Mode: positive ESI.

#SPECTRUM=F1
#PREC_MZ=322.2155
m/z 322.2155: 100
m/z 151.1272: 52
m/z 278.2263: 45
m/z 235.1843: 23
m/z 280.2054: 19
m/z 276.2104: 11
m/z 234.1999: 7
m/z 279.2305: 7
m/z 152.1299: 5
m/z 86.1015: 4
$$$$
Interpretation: Neutral losses: C2H2O to 280.2054, CO2 to 278.2263, CH2O2 to 276.2104. Retention 2.8 min.

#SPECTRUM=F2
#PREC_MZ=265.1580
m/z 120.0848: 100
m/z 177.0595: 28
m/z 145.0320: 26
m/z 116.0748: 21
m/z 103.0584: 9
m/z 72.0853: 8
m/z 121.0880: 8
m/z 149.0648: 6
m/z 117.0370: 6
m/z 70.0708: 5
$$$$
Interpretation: C14H21N2O3+; most likely C14H20N2O3 as [M+H]+. No structure assigned. Some main peaks are unassigned, so the spectrum may be mixed. Retention 2.8 min.

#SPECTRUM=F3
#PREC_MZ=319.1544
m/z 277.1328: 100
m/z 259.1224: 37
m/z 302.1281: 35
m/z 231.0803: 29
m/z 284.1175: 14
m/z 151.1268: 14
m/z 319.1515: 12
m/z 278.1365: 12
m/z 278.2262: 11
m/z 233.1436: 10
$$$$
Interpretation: Ion formula probably C14H19N6O3+. A better scan would help confirm this. Retention 2.9 min.
Fragment ions: 259.1224 C13H15N4O2+ (CH4N2O lost); 277.1328 C13H17N4O3+ (CH2N2 lost); 284.1175 C14H14N5O2+ (H2O + NH3 lost); 302.1281 C14H16N5O3+ (NH3 lost); 319.1515 C14H19N6O3+ (precursor)

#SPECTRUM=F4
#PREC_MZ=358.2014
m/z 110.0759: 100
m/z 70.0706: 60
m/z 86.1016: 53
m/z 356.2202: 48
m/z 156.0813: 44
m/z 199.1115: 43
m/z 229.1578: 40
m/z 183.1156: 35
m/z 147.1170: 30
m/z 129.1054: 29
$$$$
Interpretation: Ion formula probably C16H28N3O6+. A better scan would help confirm this. Some main peaks are unassigned, so the spectrum may be mixed. Retention 2.9 min.

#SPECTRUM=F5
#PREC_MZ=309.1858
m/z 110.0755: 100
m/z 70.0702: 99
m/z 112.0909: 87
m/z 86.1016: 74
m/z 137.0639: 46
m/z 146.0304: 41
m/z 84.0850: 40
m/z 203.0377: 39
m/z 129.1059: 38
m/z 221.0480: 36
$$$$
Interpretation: Unknown. Retention 2.9 min.

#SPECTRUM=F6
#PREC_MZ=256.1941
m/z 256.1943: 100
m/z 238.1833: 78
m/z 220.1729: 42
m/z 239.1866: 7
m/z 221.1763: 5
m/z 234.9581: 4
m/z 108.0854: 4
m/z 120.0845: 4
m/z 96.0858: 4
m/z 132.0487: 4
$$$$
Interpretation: C14H26NO3+; most likely C14H25NO3 as [M+H]+. No structure assigned. A better scan would help confirm this. Retention 2.9 min.
Fragment ions: 220.1729 C14H22NO+ (2 H2O lost); 238.1833 C14H24NO2+ (H2O lost); 256.1943 C14H26NO3+ (precursor)

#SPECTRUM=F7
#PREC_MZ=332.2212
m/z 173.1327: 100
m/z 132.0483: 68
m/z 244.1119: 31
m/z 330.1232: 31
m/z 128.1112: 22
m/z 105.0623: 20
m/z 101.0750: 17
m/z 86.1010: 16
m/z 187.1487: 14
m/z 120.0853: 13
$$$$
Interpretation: Ion formula probably C15H30N3O5+. A better scan would help confirm this. Some main peaks are unassigned, so the spectrum may be mixed. Retention 3.0 min.

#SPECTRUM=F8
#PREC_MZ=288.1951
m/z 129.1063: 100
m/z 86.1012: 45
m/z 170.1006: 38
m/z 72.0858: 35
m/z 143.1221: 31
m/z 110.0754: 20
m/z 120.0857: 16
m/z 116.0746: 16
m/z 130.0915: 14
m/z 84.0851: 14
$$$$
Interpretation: C13H26N3O4+; most likely C13H25N3O4 as [M+H]+. No structure assigned. Some main peaks are unassigned, so the spectrum may be mixed. Retention 3.0 min.

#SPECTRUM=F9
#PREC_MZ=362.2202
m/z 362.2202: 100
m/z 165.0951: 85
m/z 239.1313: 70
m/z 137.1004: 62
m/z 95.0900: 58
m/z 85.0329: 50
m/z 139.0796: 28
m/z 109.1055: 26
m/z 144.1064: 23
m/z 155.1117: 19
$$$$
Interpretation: Ion formula probably C17H32NO7+. Some main peaks are unassigned, so the spectrum may be mixed. Retention 3.0 min.

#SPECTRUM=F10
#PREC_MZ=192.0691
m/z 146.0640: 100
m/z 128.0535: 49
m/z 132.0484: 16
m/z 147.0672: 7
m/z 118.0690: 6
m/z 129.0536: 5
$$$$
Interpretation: [M+H]+ of C7H13NO3S; best candidate, uncertain: N-acetyl-dl-methionine, CSCCC(NC(C)=O)C(=O)O. Retention 3.0 min.
Fragment ions: 118.0690 C5H12NS+ (C2H2O3 lost); 128.0535 C6H10NS+ (CH2O2 + H2O lost); 132.0484 C5H10NOS+ (C2H4O2 lost); 146.0640 C6H12NOS+ (CH2O2 lost)
Possible structures for C7H13NO3S [M+H]+ (probability): N-acetyl-dl-methionine, CSCCC(NC(C)=O)C(=O)O 0.52; CC(=O)CNC(CCS)C(=O)O 0.05; other 0.43

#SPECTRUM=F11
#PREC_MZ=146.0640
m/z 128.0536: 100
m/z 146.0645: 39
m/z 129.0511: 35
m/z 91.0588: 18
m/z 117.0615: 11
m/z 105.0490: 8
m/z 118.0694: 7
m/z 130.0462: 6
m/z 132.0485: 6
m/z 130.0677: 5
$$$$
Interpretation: C6H12NOS+; most likely C6H11NOS as [M+H]+. No structure assigned. A better scan would help confirm this. Retention 3.1 min.
Fragment ions: 91.0588 C4H11S+ (C2HNO lost); 118.0694 C5H12NS+ (CO lost); 128.0536 C6H10NS+ (H2O lost); 132.0485 C5H10NOS+ (CH2 lost); 146.0645 C6H12NOS+ (precursor)

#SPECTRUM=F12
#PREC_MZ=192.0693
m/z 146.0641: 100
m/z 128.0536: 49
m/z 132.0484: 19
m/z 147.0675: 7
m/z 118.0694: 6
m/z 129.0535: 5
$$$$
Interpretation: [M+H]+ of C7H13NO3S; best candidate, uncertain: N-acetyl-dl-methionine, CSCCC(NC(C)=O)C(=O)O. Retention 3.1 min.
Fragment ions: 118.0694 C5H12NS+ (C2H2O3 lost); 128.0536 C6H10NS+ (CH2O2 + H2O lost); 132.0484 C5H10NOS+ (C2H4O2 lost); 146.0641 C6H12NOS+ (CH2O2 lost)
Possible structures for C7H13NO3S [M+H]+ (probability): N-acetyl-dl-methionine, CSCCC(NC(C)=O)C(=O)O 0.52; CC(=O)CNC(CCS)C(=O)O 0.05; other 0.43

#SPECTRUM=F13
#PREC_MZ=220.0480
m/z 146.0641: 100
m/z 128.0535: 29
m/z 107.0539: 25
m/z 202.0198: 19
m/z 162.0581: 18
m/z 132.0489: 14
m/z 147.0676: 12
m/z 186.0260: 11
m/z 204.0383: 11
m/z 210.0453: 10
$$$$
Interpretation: Formula candidates: C8H14NO2S2+ (57% of fragment height). Retention 3.1 min.

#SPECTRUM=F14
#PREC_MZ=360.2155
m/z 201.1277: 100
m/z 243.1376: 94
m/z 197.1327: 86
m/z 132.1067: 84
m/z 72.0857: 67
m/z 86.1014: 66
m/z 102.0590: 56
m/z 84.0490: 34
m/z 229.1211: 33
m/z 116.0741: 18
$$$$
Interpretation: C16H30N3O6+; most likely C16H29N3O6 as [M+H]+. No structure assigned. Some main peaks are unassigned, so the spectrum may be mixed. Retention 3.1 min.

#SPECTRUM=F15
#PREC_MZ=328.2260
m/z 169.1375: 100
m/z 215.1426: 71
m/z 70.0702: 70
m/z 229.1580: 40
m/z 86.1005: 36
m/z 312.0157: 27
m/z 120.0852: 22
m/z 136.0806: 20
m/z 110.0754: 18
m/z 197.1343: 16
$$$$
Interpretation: The ion is C16H30N3O4+. A better scan would help confirm this. Some main peaks are unassigned, so the spectrum may be mixed. Retention 3.1 min.

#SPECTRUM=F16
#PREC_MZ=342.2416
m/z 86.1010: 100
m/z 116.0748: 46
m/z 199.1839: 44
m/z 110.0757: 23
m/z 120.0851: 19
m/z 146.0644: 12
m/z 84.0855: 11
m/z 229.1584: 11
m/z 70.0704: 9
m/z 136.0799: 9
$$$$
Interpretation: Ion formula probably C17H32N3O4+. Some main peaks are unassigned, so the spectrum may be mixed. Retention 3.1 min.

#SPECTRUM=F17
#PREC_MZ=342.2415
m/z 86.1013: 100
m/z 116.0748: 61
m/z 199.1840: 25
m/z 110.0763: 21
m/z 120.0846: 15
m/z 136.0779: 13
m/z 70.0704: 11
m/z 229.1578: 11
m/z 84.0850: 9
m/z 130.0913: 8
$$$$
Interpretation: Ion formula probably C17H32N3O4+. Some main peaks are unassigned, so the spectrum may be mixed. Retention 3.2 min.

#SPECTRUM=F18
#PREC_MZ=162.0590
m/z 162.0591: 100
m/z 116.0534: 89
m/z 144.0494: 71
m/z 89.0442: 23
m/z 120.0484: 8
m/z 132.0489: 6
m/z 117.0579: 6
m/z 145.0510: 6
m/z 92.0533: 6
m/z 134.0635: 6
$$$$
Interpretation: The ion is C6H12NO2S+. A better scan would help confirm this. Retention 3.2 min.
Fragment ions: 92.0533 C3H10NS+ (C3H2O2 lost); 116.0534 C5H10NS+ (CH2O2 lost); 120.0484 C4H10NOS+ (C2H2O lost); 132.0489 C5H10NOS+ (CH2O lost); 134.0635 C5H12NOS+ (CO lost); 144.0494 C6H10NOS+ (H2O lost); 162.0591 C6H12NO2S+ (precursor)

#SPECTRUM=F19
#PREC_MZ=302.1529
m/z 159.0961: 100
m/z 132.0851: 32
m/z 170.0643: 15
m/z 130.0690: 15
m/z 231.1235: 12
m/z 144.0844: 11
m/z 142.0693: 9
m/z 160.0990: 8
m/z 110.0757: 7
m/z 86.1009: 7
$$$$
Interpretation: Ion formula probably C16H20N3O3+. A better scan would help confirm this. Some main peaks are unassigned, so the spectrum may be mixed. Retention 3.2 min.

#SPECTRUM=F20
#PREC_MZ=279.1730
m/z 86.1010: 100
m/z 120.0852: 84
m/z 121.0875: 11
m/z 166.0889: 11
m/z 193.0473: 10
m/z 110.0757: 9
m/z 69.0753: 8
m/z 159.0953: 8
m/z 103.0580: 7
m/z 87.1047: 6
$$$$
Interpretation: Ion formula probably C15H23N2O3+. A better scan would help confirm this. Some main peaks are unassigned, so the spectrum may be mixed. Retention 3.2 min.

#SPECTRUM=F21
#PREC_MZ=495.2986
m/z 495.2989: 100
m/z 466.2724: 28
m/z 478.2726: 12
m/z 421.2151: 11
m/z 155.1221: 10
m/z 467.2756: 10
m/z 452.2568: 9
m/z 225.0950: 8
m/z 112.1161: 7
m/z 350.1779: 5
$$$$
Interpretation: C28H39N4O4+; most likely C28H38N4O4 as [M+H]+. No structure assigned. Class: Macrolactams. Retention 3.2 min.
Fragment ions: 350.1779 C22H24NO3+; 421.2151 C25H29N2O4+ (C3H10N2 lost); 452.2568 C26H34N3O4+ (C2H5N lost); 466.2724 C27H36N3O4+ (CH3N lost); 478.2726 C28H36N3O4+ (NH3 lost); 495.2989 C28H39N4O4+ (precursor)
Possible structures for C28H38N4O4 [M+H]+ (probability): O=C1CC2NCCCNCCCCN(CCCN1)C(=O)CCc1ccc(O)c(c1)Oc1ccc2cc1 (in silico) 0.17; other 0.83

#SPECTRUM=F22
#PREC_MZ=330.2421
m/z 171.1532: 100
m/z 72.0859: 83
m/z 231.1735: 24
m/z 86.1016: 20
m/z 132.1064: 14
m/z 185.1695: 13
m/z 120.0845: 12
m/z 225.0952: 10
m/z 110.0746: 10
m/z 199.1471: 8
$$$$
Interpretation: Ion formula probably C16H32N3O4+. A better scan would help confirm this. Some main peaks are unassigned, so the spectrum may be mixed. Retention 3.2 min.

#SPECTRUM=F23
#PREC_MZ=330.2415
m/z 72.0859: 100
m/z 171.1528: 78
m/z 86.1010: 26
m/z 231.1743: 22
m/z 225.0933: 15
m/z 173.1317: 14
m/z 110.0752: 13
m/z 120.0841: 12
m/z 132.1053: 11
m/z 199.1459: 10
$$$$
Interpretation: Ion formula probably C16H32N3O4+. A better scan would help confirm this. Some main peaks are unassigned, so the spectrum may be mixed. Retention 3.3 min.

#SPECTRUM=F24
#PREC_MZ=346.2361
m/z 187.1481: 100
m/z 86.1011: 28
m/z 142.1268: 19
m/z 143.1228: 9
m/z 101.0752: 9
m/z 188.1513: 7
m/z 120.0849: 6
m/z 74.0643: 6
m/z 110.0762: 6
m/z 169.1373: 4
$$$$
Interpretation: Ion formula probably C16H32N3O5+. A better scan would help confirm this. Retention 3.3 min.
Fragment ions: 187.1481 C14H19+

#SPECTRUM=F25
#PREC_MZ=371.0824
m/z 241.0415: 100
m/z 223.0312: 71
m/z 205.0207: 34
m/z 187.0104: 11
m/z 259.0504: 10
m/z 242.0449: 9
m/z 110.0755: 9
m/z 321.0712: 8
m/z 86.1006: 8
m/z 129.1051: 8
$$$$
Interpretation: Likely metal adduct ion. A better scan would help confirm this. Retention 3.3 min.

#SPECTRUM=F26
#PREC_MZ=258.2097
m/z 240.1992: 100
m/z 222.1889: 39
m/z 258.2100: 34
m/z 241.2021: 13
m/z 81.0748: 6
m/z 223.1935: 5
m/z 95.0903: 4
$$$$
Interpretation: Ion formula probably C14H28NO3+. A better scan would help confirm this. Retention 3.3 min.
Fragment ions: 240.1992 C14H26NO2+ (H2O lost); 258.2100 C14H28NO3+ (precursor)
Possible structures for C14H27NO3 [M+H]+ (probability): CC1NC(CCCCCCCC(=O)O)CCC1O 0.13; other 0.87

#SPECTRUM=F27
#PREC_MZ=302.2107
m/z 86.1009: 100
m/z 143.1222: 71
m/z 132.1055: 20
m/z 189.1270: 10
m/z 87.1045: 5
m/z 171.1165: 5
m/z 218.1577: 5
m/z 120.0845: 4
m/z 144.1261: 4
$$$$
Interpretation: Ion formula probably C14H28N3O4+. Some main peaks are unassigned, so the spectrum may be mixed. Retention 3.3 min.

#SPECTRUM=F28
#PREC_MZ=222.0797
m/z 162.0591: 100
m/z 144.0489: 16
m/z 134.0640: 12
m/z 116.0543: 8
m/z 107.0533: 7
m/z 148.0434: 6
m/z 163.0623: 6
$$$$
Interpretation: C8H16NO4S+; most likely C8H15NO4S as [M+H]+. No structure assigned. Retention 3.4 min.
Fragment ions: 107.0533 C4H11OS+; 116.0543 C5H10NS+; 134.0640 C5H12NOS+ (C3H4O3 lost); 144.0489 C6H10NOS+ (C2H6O3 lost); 148.0434 C5H10NO2S+ (C3H6O2 lost); 162.0591 C6H12NO2S+ (C2H4O2 lost)

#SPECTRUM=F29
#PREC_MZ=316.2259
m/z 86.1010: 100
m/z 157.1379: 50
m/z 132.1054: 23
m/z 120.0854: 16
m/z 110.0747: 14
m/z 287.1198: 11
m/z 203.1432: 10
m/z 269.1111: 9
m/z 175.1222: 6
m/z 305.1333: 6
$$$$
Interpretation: Ion formula probably C15H30N3O4+. Some main peaks are unassigned, so the spectrum may be mixed. Retention 3.4 min.

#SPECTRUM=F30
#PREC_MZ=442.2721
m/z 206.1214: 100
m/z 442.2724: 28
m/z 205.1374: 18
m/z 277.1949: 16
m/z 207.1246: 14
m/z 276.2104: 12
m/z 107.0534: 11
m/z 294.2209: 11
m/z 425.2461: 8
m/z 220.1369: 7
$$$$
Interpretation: Ion formula probably C25H36N3O4+. A better scan would help confirm this. Some main peaks are unassigned, so the spectrum may be mixed. Retention 3.4 min.

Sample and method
Species: Mus musculus
Mass spectrometer: impact
Preparation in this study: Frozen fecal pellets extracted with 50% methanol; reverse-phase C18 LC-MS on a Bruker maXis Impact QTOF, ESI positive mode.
Extract: 50% methanol
Material: feces
Latitude and longitude as deposited: 32.84 N, 117.26 W
Infection phase: post
Method: LC-MS C18 positive ESI, maXis Impact
Health: healthy
Time: day 24 post-infection
Treatment: uninfected control
Keywords: Chagas, fecal, Trypanosoma cruzi
